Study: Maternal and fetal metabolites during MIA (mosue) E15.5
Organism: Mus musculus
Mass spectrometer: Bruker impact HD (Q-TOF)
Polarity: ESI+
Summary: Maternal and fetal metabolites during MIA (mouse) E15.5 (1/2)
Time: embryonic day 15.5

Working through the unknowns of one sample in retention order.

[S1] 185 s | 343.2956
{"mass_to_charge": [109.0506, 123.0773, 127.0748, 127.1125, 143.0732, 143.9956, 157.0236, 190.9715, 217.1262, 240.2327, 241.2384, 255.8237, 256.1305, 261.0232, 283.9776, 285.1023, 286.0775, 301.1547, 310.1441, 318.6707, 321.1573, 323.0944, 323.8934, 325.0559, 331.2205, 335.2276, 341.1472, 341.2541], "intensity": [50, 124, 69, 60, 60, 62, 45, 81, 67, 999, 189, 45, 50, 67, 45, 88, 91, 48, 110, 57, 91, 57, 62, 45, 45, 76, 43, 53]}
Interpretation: Tentative composition C19H39N2O3+. (p = 0.89).
Assigned peaks: 127.0748 = C7H11O2+ | 240.2327 = C15H30NO+

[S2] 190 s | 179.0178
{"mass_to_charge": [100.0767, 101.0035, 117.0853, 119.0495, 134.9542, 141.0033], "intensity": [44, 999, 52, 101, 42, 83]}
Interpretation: Tentative composition C4H12NaO2S2+. (p = 0.73).
Assigned peaks: 101.0035 = C2H6NaOS+ | 134.9542 = CH4NaO2S2+ | 141.0033 = C3H9O2S2+

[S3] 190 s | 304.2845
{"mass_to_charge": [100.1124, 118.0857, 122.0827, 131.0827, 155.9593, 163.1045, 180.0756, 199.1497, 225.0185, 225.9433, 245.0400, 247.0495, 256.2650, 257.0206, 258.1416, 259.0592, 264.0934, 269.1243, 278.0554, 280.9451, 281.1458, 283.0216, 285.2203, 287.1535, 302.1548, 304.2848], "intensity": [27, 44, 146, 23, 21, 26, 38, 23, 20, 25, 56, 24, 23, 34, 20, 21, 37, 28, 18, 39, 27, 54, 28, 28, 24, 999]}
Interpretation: Tentative composition C17H38NO3+.

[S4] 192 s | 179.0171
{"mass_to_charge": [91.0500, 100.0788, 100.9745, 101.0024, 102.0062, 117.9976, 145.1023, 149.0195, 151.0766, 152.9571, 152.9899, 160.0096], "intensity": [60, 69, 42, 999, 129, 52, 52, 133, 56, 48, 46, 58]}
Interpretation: Tentative composition C4H12NaO2S2+. This scan alone may not settle the call. (p = 0.72).
Assigned peaks: 101.0024 = C2H6NaOS+

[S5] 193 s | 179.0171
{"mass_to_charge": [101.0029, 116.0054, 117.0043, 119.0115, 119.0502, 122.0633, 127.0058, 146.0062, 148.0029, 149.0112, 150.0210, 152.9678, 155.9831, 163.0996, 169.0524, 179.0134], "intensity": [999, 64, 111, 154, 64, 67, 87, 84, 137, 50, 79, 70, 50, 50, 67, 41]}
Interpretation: Tentative composition C4H12NaO2S2+. This scan alone may not settle the call. (p = 0.72).
Assigned peaks: 101.0029 = C2H6NaOS+

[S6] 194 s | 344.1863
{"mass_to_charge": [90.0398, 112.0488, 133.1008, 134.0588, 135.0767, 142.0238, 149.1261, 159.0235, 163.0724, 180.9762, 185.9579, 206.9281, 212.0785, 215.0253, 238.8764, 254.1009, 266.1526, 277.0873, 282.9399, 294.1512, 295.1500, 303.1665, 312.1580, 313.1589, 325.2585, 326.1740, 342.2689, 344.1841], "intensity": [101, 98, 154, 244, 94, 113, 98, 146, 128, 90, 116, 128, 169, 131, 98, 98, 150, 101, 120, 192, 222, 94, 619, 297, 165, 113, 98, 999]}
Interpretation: Tentative composition C20H26NO4+.

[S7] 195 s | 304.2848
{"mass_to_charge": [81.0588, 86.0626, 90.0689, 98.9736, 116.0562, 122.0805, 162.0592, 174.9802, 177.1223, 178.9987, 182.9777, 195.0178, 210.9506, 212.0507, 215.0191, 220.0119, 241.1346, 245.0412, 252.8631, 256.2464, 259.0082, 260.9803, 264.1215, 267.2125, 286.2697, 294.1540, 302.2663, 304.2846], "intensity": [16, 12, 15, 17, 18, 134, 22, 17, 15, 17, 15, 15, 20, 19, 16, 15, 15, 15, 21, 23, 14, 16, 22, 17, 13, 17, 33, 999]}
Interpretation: Tentative composition C17H38NO3+.

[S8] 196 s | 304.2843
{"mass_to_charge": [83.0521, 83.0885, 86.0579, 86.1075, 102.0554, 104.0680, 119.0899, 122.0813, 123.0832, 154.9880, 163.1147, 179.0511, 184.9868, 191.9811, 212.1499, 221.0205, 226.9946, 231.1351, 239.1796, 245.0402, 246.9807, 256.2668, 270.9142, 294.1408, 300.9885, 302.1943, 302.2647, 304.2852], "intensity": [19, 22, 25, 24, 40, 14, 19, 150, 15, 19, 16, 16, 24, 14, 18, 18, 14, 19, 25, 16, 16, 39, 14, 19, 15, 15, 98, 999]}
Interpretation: Tentative composition C17H38NO3+.

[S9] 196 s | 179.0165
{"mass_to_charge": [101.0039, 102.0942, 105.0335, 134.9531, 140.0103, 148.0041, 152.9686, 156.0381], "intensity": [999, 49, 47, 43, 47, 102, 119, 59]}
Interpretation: Tentative composition C4H12NaO2S2+. This scan alone may not settle the call.

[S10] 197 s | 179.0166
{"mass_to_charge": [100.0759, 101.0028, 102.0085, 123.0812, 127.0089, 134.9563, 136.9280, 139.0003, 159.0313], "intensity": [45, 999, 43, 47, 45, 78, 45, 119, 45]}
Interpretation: Tentative composition C4H12NaO2S2+. This scan alone may not settle the call. (p = 0.72).
Assigned peaks: 101.0028 = C2H6NaOS+

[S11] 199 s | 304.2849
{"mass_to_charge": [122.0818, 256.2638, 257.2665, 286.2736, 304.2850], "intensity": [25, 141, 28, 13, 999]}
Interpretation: Ion C17H38NO3+, likely [M+H]+ of C17H37NO3; structure open. Likely class: Organonitrogen compounds. (p = 0.89).
Possible structures for C17H37NO3 [M+H]+ (probability): N,N-bis(2-hydroxyethyl)tridecan-1-amine oxide, CCCCCCCCCCCCC[N+]([O-])(CCO)CCO (51%) | other (49%)
Assigned peaks: 122.0818 = C4H12NO3+ | 256.2638 = C16H34NO+ | 286.2736 = C17H36NO2+ | 304.2850 = C17H38NO3+ (precursor)

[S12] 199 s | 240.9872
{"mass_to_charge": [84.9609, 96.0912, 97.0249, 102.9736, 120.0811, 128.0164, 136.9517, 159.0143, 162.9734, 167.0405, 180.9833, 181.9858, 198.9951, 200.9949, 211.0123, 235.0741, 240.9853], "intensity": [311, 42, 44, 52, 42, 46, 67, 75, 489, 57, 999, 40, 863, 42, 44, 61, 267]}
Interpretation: Reads as inorganic or metal-containing ion. (p = 0.80)

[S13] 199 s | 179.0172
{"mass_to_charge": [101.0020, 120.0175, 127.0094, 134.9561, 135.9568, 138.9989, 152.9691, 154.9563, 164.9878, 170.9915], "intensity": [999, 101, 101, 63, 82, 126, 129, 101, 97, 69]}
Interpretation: Tentative composition C4H12NaO2S2+. This scan alone may not settle the call. (p = 0.71).
Assigned peaks: 101.0020 = C2H6NaOS+

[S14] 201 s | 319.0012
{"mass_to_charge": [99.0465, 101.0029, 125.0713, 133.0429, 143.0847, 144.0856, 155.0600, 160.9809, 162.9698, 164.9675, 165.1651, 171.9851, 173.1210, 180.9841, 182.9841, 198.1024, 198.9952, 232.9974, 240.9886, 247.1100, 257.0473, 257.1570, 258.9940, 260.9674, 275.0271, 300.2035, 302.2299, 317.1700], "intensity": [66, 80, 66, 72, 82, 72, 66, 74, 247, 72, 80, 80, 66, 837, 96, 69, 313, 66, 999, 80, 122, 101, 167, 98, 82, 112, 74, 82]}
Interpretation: No formula scored well. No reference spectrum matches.

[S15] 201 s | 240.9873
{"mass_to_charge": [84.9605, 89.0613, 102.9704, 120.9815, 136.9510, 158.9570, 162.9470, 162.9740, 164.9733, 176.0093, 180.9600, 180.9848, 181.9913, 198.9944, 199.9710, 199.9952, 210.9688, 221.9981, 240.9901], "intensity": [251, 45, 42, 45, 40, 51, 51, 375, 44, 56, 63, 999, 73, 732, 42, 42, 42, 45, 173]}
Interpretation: Reads as inorganic or metal-containing ion. (p = 0.80)
